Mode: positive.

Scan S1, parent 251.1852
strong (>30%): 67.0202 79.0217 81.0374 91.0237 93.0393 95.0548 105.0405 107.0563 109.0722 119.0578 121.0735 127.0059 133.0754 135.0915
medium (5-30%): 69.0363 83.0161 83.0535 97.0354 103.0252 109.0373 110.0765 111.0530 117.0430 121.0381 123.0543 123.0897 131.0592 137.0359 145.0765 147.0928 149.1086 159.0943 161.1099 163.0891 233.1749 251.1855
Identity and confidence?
Neutral losses: H2O to 233.1749. Low-mass fragments fit 135.0915 C8H11N2+, 133.0754 C8H9N2+. Retention 261 s.

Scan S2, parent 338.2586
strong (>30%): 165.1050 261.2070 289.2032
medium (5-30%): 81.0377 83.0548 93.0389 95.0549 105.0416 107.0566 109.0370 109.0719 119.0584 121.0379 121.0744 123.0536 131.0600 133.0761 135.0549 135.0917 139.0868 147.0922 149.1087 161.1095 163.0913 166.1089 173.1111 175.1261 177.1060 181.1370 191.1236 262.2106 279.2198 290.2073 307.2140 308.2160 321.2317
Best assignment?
Neutral losses: NH3 to 321.2317. Low-mass fragments fit 135.0917 C8H11N2+, 133.0761 C8H9N2+, 131.0600 C8H7N2+. Retention 330 s.

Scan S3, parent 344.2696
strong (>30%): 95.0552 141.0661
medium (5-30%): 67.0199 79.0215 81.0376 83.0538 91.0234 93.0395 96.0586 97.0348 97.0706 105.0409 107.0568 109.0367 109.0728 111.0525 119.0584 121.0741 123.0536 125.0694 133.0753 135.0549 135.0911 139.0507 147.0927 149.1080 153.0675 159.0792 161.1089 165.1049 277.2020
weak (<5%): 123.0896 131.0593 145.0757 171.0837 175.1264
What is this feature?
Low-mass fragments fit 135.0911 C8H11N2+, 133.0753 C8H9N2+. Retention 313 s.

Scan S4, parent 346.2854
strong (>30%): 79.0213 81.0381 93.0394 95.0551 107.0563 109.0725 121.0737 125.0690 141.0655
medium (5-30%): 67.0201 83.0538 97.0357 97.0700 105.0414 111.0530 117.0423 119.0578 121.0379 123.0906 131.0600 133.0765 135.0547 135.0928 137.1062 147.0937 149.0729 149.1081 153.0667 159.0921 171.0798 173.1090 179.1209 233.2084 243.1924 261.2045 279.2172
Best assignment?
Low-mass fragments fit 159.0921 C10H11N2+, 141.0655 C6H9N2O2+, 131.0600 C8H7N2+. Possible markers: 159.0921 (tryptophan immonium). Retention 327 s.

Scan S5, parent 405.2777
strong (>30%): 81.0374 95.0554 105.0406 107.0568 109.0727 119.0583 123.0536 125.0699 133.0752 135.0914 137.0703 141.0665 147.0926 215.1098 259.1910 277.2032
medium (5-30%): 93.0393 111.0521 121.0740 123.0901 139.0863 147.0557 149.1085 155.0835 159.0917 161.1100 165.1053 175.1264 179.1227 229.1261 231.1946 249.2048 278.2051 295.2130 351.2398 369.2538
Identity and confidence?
Low-mass fragments fit 159.0917 C10H11N2+, 135.0914 C8H11N2+, 133.0752 C8H9N2+. Possible markers: 159.0917 (tryptophan immonium). Retention 242 s.

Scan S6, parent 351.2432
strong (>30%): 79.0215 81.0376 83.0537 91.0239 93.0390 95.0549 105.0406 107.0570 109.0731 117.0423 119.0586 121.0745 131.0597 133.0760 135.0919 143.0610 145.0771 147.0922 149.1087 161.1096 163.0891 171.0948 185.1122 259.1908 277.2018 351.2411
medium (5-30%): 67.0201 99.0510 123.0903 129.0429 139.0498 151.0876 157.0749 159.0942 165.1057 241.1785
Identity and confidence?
Low-mass fragments fit 139.0498 C6H7N2O2+, 135.0919 C8H11N2+, 133.0760 C8H9N2+, 131.0597 C8H7N2+. Retention 237 s.

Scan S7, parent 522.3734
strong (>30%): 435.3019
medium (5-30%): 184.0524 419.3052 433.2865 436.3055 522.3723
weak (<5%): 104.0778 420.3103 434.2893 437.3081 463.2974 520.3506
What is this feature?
Ranked ion formulas (unconfirmed): C29H52N3O3S+ (score 0.24, explains 69%). Retention 325 s.

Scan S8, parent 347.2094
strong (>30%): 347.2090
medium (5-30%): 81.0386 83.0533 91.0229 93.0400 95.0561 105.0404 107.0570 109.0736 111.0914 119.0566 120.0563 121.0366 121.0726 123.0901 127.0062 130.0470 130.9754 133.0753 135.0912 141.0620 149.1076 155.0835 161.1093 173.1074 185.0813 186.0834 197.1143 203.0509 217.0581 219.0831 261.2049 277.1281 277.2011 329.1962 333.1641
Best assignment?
Low-mass fragments fit 173.1074 C11H13N2+, 149.1076 C9H13N2+, 135.0912 C8H11N2+, 133.0753 C8H9N2+, 111.0914 C6H11N2+. Retention 270 s.

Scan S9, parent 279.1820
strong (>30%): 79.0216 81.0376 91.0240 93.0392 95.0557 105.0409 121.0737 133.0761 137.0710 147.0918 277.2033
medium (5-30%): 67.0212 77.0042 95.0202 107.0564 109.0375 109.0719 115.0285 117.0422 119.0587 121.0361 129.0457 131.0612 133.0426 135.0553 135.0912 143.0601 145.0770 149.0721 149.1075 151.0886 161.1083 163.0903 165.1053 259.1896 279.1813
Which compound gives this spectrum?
Low-mass fragments fit 149.1075 C9H13N2+, 147.0918 C9H11N2+, 143.0601 C9H7N2+, 137.0710 C7H9N2O+, 135.0912 C8H11N2+, 133.0761 C8H9N2+. Retention 269 s.

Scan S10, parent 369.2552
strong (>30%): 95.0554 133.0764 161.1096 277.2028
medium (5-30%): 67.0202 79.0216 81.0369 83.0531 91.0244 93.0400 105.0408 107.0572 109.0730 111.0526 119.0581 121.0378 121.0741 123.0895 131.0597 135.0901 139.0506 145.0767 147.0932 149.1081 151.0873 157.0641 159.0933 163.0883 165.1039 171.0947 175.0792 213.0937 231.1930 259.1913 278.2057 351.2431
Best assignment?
Neutral losses: H2O to 351.2431. Low-mass fragments fit 133.0764 C8H9N2+, 131.0597 C8H7N2+. Retention 238 s.

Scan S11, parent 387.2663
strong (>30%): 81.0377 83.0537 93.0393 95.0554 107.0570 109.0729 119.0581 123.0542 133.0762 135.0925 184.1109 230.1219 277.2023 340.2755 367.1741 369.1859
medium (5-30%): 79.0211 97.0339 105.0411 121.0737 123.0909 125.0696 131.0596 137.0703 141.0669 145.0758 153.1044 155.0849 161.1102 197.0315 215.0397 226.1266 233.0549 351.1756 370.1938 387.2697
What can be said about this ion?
Low-mass fragments fit 155.0849 C12H11+, 145.0758 C9H9N2+, 133.0762 C8H9N2+, 131.0596 C8H7N2+, 123.0909 C7H11N2+. Retention 240 s.

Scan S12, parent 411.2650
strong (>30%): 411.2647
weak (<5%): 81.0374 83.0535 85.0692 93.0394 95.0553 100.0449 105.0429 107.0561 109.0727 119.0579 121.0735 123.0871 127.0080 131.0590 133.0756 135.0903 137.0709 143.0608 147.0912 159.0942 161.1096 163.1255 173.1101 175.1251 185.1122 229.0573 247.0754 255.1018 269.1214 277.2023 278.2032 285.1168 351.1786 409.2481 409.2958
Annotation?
Best ion formula, uncertain: C25H35N2O3+. Retention 276 s.

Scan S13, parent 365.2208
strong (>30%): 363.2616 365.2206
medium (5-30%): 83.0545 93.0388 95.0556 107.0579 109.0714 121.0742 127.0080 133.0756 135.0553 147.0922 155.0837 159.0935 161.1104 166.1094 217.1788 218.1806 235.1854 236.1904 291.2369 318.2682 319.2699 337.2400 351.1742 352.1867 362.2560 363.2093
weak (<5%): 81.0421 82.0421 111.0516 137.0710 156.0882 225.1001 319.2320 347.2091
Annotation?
Low-mass fragments fit 137.0710 C7H9N2O+, 133.0756 C8H9N2+. Retention 270 s.

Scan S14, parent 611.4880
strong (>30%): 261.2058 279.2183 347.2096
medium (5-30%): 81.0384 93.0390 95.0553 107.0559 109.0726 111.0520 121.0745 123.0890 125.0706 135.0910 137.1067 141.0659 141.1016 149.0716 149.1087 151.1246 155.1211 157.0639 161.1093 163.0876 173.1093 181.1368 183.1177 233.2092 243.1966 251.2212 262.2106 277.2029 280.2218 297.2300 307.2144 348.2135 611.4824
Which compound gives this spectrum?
Low-mass fragments fit 141.0659 C6H9N2O2+, 137.1067 C8H13N2+, 135.0910 C8H11N2+. Retention 294 s.

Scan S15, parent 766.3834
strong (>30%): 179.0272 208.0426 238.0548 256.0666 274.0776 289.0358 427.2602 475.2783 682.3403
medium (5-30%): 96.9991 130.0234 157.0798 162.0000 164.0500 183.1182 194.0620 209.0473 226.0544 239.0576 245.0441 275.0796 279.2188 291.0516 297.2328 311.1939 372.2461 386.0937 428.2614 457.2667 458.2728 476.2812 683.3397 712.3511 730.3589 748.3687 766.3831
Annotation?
Neutral losses: H2O to 748.3687, 2 H2O to 730.3589, 3 H2O to 712.3511. Retention 242 s.

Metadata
Source: Amanita silvicola
MS platform: impact HD
Sample: extract: methanol; material: mushroom fruiting body tissue; setting: wild collected, mushroom festival, rural
Project: Mount Pisgah Mushrooms 2019 Samples
Tags: Mushrooms, Mount Pisgah
